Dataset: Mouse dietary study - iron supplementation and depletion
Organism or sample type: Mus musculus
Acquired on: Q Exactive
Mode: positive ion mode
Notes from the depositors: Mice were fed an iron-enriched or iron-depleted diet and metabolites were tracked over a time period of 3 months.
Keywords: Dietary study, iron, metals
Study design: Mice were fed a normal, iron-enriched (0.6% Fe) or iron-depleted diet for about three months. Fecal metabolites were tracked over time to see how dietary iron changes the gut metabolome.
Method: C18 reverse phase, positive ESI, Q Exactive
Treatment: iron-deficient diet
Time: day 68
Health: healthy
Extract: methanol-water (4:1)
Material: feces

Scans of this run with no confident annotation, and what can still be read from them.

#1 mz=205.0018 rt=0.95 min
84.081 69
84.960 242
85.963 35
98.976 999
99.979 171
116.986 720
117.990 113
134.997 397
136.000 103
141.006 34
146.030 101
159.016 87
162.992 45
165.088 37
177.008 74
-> Reads as inorganic or metal-containing ion.

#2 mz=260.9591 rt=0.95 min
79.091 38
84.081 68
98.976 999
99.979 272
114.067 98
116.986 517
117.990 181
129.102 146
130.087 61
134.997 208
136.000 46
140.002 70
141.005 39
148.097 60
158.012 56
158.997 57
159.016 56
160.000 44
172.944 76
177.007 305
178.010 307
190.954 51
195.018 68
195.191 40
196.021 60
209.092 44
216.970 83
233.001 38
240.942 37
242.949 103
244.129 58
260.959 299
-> Losses from the precursor: H2O to 242.949.

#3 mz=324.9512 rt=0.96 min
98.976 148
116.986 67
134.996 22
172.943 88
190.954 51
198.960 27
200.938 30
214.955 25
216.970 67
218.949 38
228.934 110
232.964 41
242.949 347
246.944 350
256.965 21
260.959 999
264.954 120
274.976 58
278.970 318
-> Reads as inorganic or metal-containing ion.

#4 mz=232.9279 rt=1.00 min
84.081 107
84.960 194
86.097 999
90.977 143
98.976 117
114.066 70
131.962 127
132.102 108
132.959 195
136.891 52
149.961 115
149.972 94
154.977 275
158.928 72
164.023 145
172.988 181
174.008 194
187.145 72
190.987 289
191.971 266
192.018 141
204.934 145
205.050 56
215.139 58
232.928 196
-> Losses from the precursor: CO to 204.934.

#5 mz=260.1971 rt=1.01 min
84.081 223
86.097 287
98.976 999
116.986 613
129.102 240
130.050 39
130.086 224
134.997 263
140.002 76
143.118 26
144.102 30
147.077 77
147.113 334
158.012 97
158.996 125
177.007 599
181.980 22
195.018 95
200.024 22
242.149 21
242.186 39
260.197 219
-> Likely formula C12H25N3O3 ([M+H]+, ion C12H26N3O3+). Some main peaks are unassigned, so the spectrum may be mixed.

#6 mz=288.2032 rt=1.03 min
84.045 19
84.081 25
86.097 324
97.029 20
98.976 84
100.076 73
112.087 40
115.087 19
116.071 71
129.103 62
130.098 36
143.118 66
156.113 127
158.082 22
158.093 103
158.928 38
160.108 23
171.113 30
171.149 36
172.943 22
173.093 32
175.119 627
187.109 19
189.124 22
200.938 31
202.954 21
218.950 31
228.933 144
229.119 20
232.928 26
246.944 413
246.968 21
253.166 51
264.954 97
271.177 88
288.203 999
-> Likely isoleucylarginine, CCC(C)C(N)C(=O)NC(CCCN=C(N)N)C(=O)O or a close isomer (C12H25N5O3, [M+H]+). Class: Carboxylic acids and derivatives.
Candidates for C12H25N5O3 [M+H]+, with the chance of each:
- LR dipeptide, CC(C)CC(N)C(=O)NC(CCCN=C(N)N)C(=O)O 0.24
- isoleucylarginine, CCC(C)C(N)C(=O)NC(CCCN=C(N)N)C(=O)O 0.13
- something else 0.63
Peak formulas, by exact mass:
- m/z 86.097 C5H12N+
- m/z 100.076 C5H10NO+ (C7H16N4O2 lost)
- m/z 112.087 C5H10N3+ (C7H16N2O3 lost)
- m/z 116.071 C5H10NO2+ (C7H16N4O lost)
- m/z 129.103 C6H13N2O+ (C6H13N3O2 lost)
- m/z 130.098 C5H12N3O+ (C7H14N2O2 lost)
- m/z 143.118 C7H15N2O+ (C5H11N3O2 lost)
- m/z 156.113 C7H14N3O+ (C5H12N2O2 lost)
- m/z 158.093 C6H12N3O2+ (C6H14N2O lost)
- m/z 171.113 C8H15N2O2+ (C4H11N3O lost)
- m/z 171.149 C9H19N2O+ (C3H7N3O2 lost)
- m/z 173.093 C7H13N2O3+ (C5H13N3 lost)
- m/z 175.119 C6H15N4O2+ (C6H11NO lost)
- m/z 253.166 C12H21N4O2+ (H2O + NH3 lost)
- m/z 271.177 C12H23N4O3+ (NH3 lost)
- m/z 288.203 C12H26N5O3+ precursor

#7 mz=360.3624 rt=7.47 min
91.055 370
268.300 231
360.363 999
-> [M]+ of C25H46N: Cetalkonium, CCCCCCCCCCCCCCCC[N+](C)(C)Cc1ccccc1, or an isomer much like it. Class: Benzene and substituted derivatives.
Candidates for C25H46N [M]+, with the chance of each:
- Cetalkonium, CCCCCCCCCCCCCCCC[N+](C)(C)Cc1ccccc1 0.97
- something else 0.03
Peak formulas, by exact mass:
- m/z 91.055 C7H7+
- m/z 268.300 C18H38N+ (C7H8 lost)
- m/z 360.363 C25H46N+ precursor

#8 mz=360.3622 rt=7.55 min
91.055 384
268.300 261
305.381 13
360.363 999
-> Tentatively Cetalkonium, CCCCCCCCCCCCCCCC[N+](C)(C)Cc1ccccc1 or a related isomer (C25H46N, [M]+). Class: Benzene and substituted derivatives.
Candidates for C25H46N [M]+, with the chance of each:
- Cetalkonium, CCCCCCCCCCCCCCCC[N+](C)(C)Cc1ccccc1 0.66
- benzyl(trihexyl)azanium, CCCCCC[N+](CCCCCC)(CCCCCC)Cc1ccccc1 0.04
- something else 0.30
Peak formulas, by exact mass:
- m/z 91.055 C7H7+
- m/z 268.300 C18H38N+ (C7H8 lost)
- m/z 360.363 C25H46N+ precursor

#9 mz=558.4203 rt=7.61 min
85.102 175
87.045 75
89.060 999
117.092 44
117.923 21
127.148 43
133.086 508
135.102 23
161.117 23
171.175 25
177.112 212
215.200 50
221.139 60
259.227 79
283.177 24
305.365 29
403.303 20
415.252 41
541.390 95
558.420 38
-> Tentatively CCCCCCCCCOCCOCCOCCOCCOCCOCCOCCOCCOCCO (C27H56O10, [M+NH4]+). Class: Organooxygen compounds.
Candidates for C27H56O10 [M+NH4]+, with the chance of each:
- CCCCCCCCCOCCOCCOCCOCCOCCOCCOCCOCCOCCO 0.70
- something else 0.30
Peak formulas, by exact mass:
- m/z 85.102 C6H13+
- m/z 87.045 C4H7O2+
- m/z 89.060 C4H9O2+
- m/z 117.092 C6H13O2+
- m/z 127.148 C9H19+
- m/z 133.086 C6H13O3+
- m/z 177.112 C8H17O4+
- m/z 215.200 C13H27O2+
- m/z 221.139 C10H21O5+
- m/z 259.227 C15H31O3+
- m/z 558.420 C27H60NO10+ precursor

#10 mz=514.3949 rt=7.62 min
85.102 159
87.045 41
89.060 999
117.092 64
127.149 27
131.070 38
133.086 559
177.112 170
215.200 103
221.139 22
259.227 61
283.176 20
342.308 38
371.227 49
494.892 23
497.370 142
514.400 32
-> Tentatively CCCCCCCCCOCCOCCOCCOCCOCCOCCOCCOCCO (C25H52O9, [M+NH4]+). Class: Organooxygen compounds.
Candidates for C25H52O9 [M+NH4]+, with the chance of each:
- CCCCCCCCCOCCOCCOCCOCCOCCOCCOCCOCCO 0.65
- something else 0.35
Peak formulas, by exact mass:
- m/z 85.102 C6H13+
- m/z 87.045 C4H7O2+
- m/z 89.060 C4H9O2+
- m/z 117.092 C6H13O2+
- m/z 133.086 C6H13O3+
- m/z 177.112 C8H17O4+
- m/z 259.227 C15H31O3+
- m/z 497.370 C25H53O9+ (NH3 lost)
- m/z 514.400 C25H56NO9+ precursor

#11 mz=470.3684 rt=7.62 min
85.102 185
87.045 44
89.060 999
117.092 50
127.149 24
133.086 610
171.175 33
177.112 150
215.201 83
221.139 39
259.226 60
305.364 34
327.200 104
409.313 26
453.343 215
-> Tentatively CCCCCCCCCOCCOCCOCCOCCOCCOCCOCCO (C23H48O8, [M+NH4]+). Class: Organooxygen compounds.
Candidates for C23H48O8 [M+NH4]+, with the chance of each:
- CCCCCCCCCOCCOCCOCCOCCOCCOCCOCCO 0.62
- something else 0.38
Peak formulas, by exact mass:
- m/z 85.102 C6H13+
- m/z 87.045 C4H7O2+
- m/z 89.060 C4H9O2+
- m/z 117.092 C6H13O2+
- m/z 133.086 C6H13O3+
- m/z 177.112 C8H17O4+
- m/z 215.201 C13H27O2+
- m/z 453.343 C23H49O8+ (NH3 lost)

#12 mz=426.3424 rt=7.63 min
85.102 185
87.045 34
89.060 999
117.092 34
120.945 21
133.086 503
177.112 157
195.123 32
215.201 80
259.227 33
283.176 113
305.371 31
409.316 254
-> Tentatively CCCCCCCCCOCCOCCOCCOCCOCCOCCO (C21H44O7, [M+NH4]+). Class: Organooxygen compounds.
Candidates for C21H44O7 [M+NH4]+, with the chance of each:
- CCCCCCCCCOCCOCCOCCOCCOCCOCCO 0.66
- something else 0.34
Peak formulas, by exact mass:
- m/z 85.102 C6H13+
- m/z 89.060 C4H9O2+
- m/z 133.086 C6H13O3+
- m/z 177.112 C8H17O4+
- m/z 215.201 C13H27O2+
- m/z 283.176 C12H27O7+ (C9H21N lost)
- m/z 409.316 C21H45O7+ (NH3 lost)

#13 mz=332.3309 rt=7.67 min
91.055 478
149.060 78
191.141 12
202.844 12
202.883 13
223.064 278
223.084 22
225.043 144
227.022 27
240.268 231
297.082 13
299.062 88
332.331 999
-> Likely Benzyl-dimethyl-tetradecylammonium, CCCCCCCCCCCCCC[N+](C)(C)Cc1ccccc1 or a close isomer (C23H42N, [M]+).

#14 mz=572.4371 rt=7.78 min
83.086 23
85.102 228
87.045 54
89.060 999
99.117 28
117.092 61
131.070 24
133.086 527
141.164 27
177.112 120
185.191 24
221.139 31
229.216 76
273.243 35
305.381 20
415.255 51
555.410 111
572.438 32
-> Tentatively CCCCCCCCCCOCCOCCOCCOCCOCCOCCOCCOCCOCCO or a related isomer (C28H58O10, [M+NH4]+). Class: Organooxygen compounds.
Candidates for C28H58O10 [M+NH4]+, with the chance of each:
- CCCCCCCCCCOCCOCCOCCOCCOCCOCCOCCOCCOCCO 0.52
- CC(C)CCCCCCCOCCOCCOCCOCCOCCOCCOCCOCCOCCO 0.04
- something else 0.44
Peak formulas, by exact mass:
- m/z 85.102 C6H13+
- m/z 87.045 C4H7O2+
- m/z 89.060 C4H9O2+
- m/z 117.092 C6H13O2+
- m/z 133.086 C6H13O3+
- m/z 177.112 C8H17O4+
- m/z 415.255 C18H39O10+ (C10H23N lost)
- m/z 555.410 C28H59O10+ (NH3 lost)
- m/z 572.438 C28H62NO10+ precursor

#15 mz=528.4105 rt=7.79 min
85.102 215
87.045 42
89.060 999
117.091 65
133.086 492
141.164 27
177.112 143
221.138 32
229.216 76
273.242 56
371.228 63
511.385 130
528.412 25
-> Tentatively CCCCCCCCCCOCCOCCOCCOCCOCCOCCOCCOCCO or a related isomer (C26H54O9, [M+NH4]+).
Candidates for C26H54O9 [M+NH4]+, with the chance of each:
- CCCCCCCCCCOCCOCCOCCOCCOCCOCCOCCOCCO 0.70
- something else 0.30
Peak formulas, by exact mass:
- m/z 85.102 C6H13+
- m/z 87.045 C4H7O2+
- m/z 89.060 C4H9O2+
- m/z 117.091 C6H13O2+
- m/z 133.086 C6H13O3+
- m/z 177.112 C8H17O4+
- m/z 273.242 C16H33O3+
- m/z 371.228 C16H35O9+ (C10H23N lost)
- m/z 511.385 C26H55O9+ (NH3 lost)
- m/z 528.412 C26H58NO9+ precursor

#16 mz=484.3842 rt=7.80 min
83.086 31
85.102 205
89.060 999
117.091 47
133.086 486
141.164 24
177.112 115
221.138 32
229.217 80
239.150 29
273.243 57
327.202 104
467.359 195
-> Tentatively CCCCCCCCCCOCCOCCOCCOCCOCCOCCOCCO or a related isomer (C24H50O8, [M+NH4]+). Class: Organooxygen compounds.
Candidates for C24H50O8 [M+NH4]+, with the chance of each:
- CCCCCCCCCCOCCOCCOCCOCCOCCOCCOCCO 0.66
- something else 0.34
Peak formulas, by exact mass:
- m/z 85.102 C6H13+
- m/z 89.060 C4H9O2+
- m/z 117.091 C6H13O2+
- m/z 133.086 C6H13O3+
- m/z 177.112 C8H17O4+
- m/z 229.217 C14H29O2+
- m/z 327.202 C14H31O8+ (C10H23N lost)
- m/z 467.359 C24H51O8+ (NH3 lost)
